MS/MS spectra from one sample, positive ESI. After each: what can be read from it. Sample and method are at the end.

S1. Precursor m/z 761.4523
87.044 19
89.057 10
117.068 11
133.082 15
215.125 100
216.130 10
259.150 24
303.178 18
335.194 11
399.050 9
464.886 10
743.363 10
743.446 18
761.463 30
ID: Best ion formula, uncertain: C35H69O17+. This scan alone may not settle the call. Some main peaks are unassigned, so the spectrum may be mixed. RT 4.1 min.

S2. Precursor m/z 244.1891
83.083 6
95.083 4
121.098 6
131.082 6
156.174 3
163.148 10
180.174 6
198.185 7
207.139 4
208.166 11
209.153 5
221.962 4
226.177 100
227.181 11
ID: Best ion formula, uncertain: C13H26NO3+. This scan alone may not settle the call. RT 4.1 min.

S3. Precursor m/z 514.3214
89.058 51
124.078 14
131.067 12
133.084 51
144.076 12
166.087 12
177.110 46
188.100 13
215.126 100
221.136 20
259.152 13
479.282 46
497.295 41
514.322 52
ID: Best ion formula, uncertain: C23H48NO11+. This scan alone may not settle the call. RT 3.9 min.

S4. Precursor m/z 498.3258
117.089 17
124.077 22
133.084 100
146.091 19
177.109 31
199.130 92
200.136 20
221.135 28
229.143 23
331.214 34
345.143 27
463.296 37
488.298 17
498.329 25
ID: Best ion formula, uncertain: C23H48NO10+. This scan alone may not settle the call. Some main peaks are unassigned, so the spectrum may be mixed. RT 4.1 min.

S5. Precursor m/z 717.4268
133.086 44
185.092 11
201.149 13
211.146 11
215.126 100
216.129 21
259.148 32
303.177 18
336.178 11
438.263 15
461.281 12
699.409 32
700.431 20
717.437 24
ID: Composition C33H65O16+; not identified further. This scan alone may not settle the call. RT 4.1 min.

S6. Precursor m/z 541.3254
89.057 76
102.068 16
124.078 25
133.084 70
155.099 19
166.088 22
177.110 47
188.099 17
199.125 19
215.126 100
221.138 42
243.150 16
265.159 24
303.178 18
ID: Best ion formula, uncertain: C25H49O12+. This scan alone may not settle the call. Some main peaks are unassigned, so the spectrum may be mixed. RT 3.9 min.

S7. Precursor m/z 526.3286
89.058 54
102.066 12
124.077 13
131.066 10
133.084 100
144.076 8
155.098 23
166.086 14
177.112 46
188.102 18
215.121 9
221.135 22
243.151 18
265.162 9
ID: Low-mass fragments fit 144.076 C5H10N3O2+, 102.066 C3H8N3O+. RT 3.9 min.

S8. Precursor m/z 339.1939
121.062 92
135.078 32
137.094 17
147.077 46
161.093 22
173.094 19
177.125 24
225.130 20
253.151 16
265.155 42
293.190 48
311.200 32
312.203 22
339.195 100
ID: Composition C22H27O3+; not identified further. This scan alone may not settle the call. Some main peaks are unassigned, so the spectrum may be mixed. RT 4.2 min.

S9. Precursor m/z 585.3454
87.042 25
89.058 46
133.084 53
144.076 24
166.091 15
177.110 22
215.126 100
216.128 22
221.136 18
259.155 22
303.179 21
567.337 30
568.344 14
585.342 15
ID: Best ion formula, uncertain: C27H53O13+. This scan alone may not settle the call. RT 3.9 min.

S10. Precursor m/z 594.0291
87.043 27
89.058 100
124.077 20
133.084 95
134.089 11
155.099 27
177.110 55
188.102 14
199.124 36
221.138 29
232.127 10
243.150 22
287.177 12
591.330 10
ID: No confident match or formula. RT 4.0 min.

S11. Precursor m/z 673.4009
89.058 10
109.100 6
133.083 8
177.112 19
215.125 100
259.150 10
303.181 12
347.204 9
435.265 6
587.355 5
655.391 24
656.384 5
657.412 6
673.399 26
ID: Best ion formula, uncertain: C31H61O15+. This scan alone may not settle the call. Some main peaks are unassigned, so the spectrum may be mixed. RT 4.0 min.

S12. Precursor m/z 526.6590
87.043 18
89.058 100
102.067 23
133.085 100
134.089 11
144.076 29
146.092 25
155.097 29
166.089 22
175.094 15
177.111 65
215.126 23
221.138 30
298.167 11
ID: Low-mass fragments fit 146.092 C5H12N3O2+, 144.076 C5H10N3O2+, 87.043 C4H7O2+. RT 3.9 min.

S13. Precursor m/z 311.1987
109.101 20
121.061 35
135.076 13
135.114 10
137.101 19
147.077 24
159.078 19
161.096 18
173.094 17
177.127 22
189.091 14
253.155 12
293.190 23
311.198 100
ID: Composition C21H27O2+; not identified further. This scan alone may not settle the call. RT 4.2 min.

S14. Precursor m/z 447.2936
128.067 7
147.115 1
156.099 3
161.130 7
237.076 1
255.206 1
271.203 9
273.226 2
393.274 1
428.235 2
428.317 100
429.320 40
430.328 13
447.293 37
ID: Best ion formula, uncertain: C21H44NaO8+. Another ion of the same compound would help confirm this. Some main peaks are unassigned, so the spectrum may be mixed. RT 4.1 min.

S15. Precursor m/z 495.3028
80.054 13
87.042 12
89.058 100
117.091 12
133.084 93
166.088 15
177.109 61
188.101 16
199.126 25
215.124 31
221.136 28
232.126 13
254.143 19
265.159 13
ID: Low-mass fragments fit 117.091 C6H13O2+. RT 3.8 min.

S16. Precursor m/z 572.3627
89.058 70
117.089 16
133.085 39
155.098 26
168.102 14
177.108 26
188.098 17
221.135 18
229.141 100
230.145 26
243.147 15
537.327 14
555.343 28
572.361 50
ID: Best ion formula, uncertain: C26H54NO12+. This scan alone may not settle the call. RT 4.2 min.

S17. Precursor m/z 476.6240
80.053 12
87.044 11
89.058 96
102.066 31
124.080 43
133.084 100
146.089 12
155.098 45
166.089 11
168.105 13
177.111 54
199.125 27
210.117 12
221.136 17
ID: Low-mass fragments fit 102.066 C3H8N3O+, 87.044 C4H7O2+. RT 3.8 min.

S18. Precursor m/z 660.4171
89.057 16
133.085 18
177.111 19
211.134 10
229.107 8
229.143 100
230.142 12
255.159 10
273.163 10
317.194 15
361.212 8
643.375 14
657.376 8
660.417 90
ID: Best ion formula, uncertain: C30H62NO14+. Estimated probability 0.51. RT 4.2 min.
Fragment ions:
660.417 = C30H62NO14+ precursor
317.194 = C16H29O6+
273.163 = C21H21+
255.159 = C14H23O4+
229.143 = C12H21O4+
229.107 = C11H17O5+

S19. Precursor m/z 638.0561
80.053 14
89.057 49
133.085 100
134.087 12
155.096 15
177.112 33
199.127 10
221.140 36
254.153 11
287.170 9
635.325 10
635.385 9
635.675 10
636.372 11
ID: No confident match or formula. RT 4.0 min.

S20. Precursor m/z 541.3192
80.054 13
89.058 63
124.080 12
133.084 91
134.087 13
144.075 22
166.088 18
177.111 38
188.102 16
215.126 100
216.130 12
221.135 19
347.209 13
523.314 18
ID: Best ion formula, uncertain: C25H49O12+. This scan alone may not settle the call. Some main peaks are unassigned, so the spectrum may be mixed. RT 3.9 min.

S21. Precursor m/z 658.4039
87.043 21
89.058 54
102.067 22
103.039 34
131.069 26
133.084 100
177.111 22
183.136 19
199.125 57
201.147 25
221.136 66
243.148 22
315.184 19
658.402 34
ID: Low-mass fragments fit 103.039 C4H7O3+. RT 4.1 min.

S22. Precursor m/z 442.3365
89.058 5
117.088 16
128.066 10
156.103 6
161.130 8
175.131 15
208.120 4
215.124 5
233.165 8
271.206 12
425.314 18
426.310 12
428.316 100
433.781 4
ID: Best ion formula, uncertain: C21H48NO8+. This scan alone may not settle the call. Some main peaks are unassigned, so the spectrum may be mixed. RT 4.1 min.

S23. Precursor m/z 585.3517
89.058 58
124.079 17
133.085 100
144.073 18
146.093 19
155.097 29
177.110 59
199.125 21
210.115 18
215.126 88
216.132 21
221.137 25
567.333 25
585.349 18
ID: Best ion formula, uncertain: C27H53O13+. This scan alone may not settle the call. RT 4.0 min.

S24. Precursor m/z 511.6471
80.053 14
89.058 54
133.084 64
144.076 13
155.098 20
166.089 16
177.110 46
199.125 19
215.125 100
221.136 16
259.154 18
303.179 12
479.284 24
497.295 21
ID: Low-mass fragments fit 144.076 C5H10N3O2+. RT 3.9 min.

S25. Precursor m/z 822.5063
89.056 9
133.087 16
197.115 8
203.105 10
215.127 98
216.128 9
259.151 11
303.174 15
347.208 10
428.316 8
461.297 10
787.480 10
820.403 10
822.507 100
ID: Likely formula C37H72O18 ([M+NH4]+, ion C37H76NO18+). This scan alone may not settle the call. Estimated probability 0.86. RT 4.1 min.
Fragment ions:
822.507 = C37H76NO18+ precursor
428.316 = C27H42NO3+
347.208 = C20H29NO4+•
303.174 = C22H23O+
215.127 = C11H19O4+
Possible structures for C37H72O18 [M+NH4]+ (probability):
O=C(O)CCCCCCCC(=O)OCCOCCOCCOCCOCCOCCOCCOCCOCCOCCOCCOCCOCCOCCO (in silico): 16%
none of these: 84%

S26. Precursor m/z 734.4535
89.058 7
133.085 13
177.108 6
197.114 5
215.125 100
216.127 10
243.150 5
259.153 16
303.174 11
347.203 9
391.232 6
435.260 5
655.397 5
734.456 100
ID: Best ion formula, uncertain: C33H68NO16+. This scan alone may not settle the call. RT 4.1 min.

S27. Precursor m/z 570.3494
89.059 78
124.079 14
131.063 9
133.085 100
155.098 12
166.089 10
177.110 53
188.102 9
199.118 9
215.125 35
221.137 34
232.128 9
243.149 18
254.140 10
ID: Low-mass fragments fit 89.059 C4H9O2+. Often a marker: 89.059 (polyethylene glycol unit); isomers are possible. RT 3.9 min.

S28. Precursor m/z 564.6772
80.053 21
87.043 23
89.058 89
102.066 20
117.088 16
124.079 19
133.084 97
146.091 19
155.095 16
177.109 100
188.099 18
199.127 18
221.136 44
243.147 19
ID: Low-mass fragments fit 146.091 C5H12N3O2+, 87.043 C4H7O2+. RT 3.9 min.

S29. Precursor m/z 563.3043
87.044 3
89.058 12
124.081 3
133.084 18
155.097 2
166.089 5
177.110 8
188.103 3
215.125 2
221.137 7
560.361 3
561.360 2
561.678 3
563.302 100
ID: Best ion formula, uncertain: C25H48NaO12+. Another ion of the same compound would help confirm this. RT 3.9 min.

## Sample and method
Organism: Homo sapiens
Instrument: maXis impact HD
Study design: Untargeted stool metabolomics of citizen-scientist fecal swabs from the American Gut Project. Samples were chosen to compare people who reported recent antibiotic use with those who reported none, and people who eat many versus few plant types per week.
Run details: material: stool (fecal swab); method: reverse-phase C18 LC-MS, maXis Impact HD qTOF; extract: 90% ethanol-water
Study: American Gut Phase 1 - Metabolomics
Keywords: human, stool, fecal, metabolome
